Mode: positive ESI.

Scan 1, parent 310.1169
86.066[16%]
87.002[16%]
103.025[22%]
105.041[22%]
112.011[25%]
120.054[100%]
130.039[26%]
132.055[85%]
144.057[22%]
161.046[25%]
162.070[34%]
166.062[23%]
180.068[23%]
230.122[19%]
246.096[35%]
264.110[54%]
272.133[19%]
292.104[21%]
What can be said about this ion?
Mass differences fit CH2O2 to 264.110. Fragments with one fitting formula: 130.039 C7H4N3+. Formula: undetermined. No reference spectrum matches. tR 0.6 min.

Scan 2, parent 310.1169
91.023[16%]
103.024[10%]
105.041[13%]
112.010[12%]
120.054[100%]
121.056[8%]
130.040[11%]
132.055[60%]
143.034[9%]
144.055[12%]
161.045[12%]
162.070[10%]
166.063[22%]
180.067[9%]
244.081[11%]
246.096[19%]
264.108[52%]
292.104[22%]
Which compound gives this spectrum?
Fragments with one fitting formula: 144.055 C8H6N3+, 132.055 C7H6N3+, 130.040 C7H4N3+. Tentative formulas, best first: C12H16N5O5+, score 0.11. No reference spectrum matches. tR 0.6 min.

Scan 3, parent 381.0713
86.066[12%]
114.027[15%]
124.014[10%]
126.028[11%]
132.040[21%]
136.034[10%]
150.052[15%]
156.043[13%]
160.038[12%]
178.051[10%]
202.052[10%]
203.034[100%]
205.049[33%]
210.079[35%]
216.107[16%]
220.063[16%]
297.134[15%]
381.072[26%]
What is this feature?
Reads as inorganic or metal-containing ion. This scan alone may not settle the call. Estimated probability 0.51. tR 0.3 min.

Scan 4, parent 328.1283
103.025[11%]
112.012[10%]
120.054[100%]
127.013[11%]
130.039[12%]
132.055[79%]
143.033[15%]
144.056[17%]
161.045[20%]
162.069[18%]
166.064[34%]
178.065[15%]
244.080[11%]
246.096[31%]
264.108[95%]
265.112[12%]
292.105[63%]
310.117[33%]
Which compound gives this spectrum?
Mass differences fit H2O to 310.117, 2 H2O to 292.105. Fragments with one fitting formula: 132.055 C7H6N3+, 130.039 C7H4N3+. Formula: undetermined. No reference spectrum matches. tR 0.6 min.

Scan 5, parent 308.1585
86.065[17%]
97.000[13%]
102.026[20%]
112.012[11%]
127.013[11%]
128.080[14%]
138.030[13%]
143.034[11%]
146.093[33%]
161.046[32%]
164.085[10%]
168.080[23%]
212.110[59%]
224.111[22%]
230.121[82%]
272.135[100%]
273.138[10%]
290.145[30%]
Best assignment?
Formula: undetermined. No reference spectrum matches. tR 0.8 min.

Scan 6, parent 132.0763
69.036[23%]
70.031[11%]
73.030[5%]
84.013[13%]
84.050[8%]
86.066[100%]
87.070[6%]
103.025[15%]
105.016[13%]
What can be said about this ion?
Ion formula probably C4H10N3O2+. This scan alone may not settle the call. Much of the strong signal is not assigned to this ion. tR 0.4 min.

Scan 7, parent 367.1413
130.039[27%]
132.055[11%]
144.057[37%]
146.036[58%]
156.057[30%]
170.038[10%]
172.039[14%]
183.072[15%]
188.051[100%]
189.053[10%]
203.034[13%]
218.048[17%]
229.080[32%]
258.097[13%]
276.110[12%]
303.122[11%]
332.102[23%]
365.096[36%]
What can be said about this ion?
Mass differences fit H2O + NH3 to 332.102. Fragments with one fitting formula: 132.055 C7H6N3+, 130.039 C7H4N3+. Formula: undetermined. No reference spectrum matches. tR 0.8 min.

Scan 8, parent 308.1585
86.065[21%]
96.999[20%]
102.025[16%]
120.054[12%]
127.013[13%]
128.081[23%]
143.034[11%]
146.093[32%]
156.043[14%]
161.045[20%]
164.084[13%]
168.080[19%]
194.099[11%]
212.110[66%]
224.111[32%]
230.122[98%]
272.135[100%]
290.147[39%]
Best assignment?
Mass differences fit H2O to 290.147. Formula: undetermined. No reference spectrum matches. tR 0.7 min.

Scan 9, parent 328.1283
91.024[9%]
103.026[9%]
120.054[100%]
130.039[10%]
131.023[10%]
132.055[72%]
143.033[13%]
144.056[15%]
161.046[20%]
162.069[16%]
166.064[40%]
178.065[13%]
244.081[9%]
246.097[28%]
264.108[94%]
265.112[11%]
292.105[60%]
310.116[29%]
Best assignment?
Mass differences fit H2O to 310.116, 2 H2O to 292.105. Fragments with one fitting formula: 132.055 C7H6N3+. Formula: undetermined. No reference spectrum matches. tR 0.5 min.

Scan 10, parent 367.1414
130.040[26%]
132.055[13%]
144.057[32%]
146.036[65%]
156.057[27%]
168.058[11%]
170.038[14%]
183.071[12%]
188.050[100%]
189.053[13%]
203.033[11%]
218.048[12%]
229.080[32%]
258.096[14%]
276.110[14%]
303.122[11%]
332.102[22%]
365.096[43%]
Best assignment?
Mass differences fit H2O + NH3 to 332.102. Fragments with one fitting formula: 132.055 C7H6N3+, 130.040 C7H4N3+. Formula: undetermined. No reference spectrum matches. tR 0.8 min.

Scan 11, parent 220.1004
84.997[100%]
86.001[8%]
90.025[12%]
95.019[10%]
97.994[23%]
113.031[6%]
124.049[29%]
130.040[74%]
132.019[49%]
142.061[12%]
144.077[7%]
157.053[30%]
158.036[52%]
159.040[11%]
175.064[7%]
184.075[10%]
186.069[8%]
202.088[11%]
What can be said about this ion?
Mass differences fit H2O to 202.088. Formula: undetermined. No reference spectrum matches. tR 0.5 min.

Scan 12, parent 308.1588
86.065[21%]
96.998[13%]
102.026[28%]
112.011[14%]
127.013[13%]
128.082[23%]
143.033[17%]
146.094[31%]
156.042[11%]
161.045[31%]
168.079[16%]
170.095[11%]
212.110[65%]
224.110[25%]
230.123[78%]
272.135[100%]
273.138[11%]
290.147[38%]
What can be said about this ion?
Mass differences fit H2O to 290.147. Fragments with one fitting formula: 128.082 C5H10N3O+. Formula: undetermined. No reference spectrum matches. tR 0.8 min.

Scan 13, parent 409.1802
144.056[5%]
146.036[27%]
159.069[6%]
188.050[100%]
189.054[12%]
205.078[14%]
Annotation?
Formula: undetermined. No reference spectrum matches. tR 1.0 min.

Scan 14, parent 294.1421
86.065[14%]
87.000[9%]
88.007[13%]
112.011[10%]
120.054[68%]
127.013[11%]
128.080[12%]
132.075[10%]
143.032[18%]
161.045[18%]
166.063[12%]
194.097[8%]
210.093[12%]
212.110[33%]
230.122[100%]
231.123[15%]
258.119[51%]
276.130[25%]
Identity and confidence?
Mass differences fit H2O to 276.130, 2 H2O to 258.119. Formula: undetermined. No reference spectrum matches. tR 0.5 min.

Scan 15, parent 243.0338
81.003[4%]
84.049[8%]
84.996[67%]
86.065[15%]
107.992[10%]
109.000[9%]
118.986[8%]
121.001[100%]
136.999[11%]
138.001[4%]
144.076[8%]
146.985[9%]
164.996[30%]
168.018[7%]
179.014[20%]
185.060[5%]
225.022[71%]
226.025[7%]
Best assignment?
Mass differences fit H2O to 225.022. Formula: undetermined. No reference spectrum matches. tR 1.4 min.

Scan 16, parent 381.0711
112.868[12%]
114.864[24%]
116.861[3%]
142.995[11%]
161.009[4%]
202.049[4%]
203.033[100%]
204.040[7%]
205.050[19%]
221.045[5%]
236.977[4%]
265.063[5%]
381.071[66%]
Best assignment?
Reads as inorganic or metal-containing ion. This scan alone may not settle the call. Estimated probability 0.78. tR 0.2 min.

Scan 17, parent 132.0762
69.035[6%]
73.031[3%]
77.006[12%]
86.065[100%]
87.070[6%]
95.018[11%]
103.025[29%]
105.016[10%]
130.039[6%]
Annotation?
Ion formula probably C4H10N3O2+. This scan alone may not settle the call. Much of the strong signal is not assigned to this ion. tR 0.4 min.

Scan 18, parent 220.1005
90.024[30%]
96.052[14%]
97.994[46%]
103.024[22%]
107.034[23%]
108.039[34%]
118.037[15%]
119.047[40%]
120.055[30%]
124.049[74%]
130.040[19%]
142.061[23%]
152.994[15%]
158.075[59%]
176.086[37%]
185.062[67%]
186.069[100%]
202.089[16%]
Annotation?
Mass differences fit H2O to 202.089, H2O + NH3 to 185.062. Formula: undetermined. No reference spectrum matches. tR 0.7 min.

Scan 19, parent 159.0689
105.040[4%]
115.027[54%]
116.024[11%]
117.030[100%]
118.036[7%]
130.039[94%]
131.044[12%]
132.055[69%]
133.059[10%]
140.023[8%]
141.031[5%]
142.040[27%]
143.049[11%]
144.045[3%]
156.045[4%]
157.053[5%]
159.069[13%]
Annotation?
Formula: undetermined. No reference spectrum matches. tR 1.0 min.

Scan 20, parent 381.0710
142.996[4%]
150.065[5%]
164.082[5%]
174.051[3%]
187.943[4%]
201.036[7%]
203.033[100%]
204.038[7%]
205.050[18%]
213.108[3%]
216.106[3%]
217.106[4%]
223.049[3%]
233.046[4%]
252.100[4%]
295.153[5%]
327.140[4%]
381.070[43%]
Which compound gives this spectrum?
Reads as inorganic or metal-containing ion. This scan alone may not settle the call. Estimated probability 0.78. tR 0.3 min.

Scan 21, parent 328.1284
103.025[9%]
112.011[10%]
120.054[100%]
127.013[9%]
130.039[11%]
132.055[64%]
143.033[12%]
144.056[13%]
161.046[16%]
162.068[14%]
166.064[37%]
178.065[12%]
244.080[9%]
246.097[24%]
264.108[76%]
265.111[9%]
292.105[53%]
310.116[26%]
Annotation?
Mass differences fit H2O to 310.116, 2 H2O to 292.105. Fragments with one fitting formula: 132.055 C7H6N3+, 130.039 C7H4N3+. Formula: undetermined. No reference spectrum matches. tR 0.5 min.

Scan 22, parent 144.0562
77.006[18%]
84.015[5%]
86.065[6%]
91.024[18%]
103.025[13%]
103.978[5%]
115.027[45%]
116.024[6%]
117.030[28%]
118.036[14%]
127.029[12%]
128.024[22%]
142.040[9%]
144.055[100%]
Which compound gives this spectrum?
Mass differences fit NH3 to 127.029, C2H4 to 116.024. Formula: undetermined. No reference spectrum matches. tR 1.3 min.

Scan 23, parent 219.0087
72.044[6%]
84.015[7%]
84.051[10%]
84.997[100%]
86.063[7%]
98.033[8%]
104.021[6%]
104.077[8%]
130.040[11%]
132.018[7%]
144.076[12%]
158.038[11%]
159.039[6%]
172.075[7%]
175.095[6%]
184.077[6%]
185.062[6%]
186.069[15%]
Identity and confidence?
Fragments with one fitting formula: 72.044 C3H6NO+. Formula: undetermined. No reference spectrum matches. tR 0.3 min.

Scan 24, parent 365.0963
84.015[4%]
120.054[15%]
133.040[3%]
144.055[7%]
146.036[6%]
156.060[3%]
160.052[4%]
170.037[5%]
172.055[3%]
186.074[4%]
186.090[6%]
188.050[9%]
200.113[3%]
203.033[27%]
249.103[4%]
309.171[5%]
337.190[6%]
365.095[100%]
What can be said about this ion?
Fragments with one fitting formula: 144.055 C8H6N3+. Tentative formulas, best first: C14H18N2NaO8+, score 0.20. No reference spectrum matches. tR 1.2 min.

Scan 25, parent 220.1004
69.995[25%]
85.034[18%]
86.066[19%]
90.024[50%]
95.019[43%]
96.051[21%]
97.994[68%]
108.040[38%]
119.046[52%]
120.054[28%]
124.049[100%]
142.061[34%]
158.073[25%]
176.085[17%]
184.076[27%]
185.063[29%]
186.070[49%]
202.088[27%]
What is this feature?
Mass differences fit H2O + NH3 to 185.063. Formula: undetermined. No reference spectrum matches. tR 0.7 min.

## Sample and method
Species: Amanita pantherinoides
Instrument: impact HD
This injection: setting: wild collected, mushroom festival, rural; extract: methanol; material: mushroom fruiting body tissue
Study: Mount Pisgah Mushrooms 2019 Samples
Accession: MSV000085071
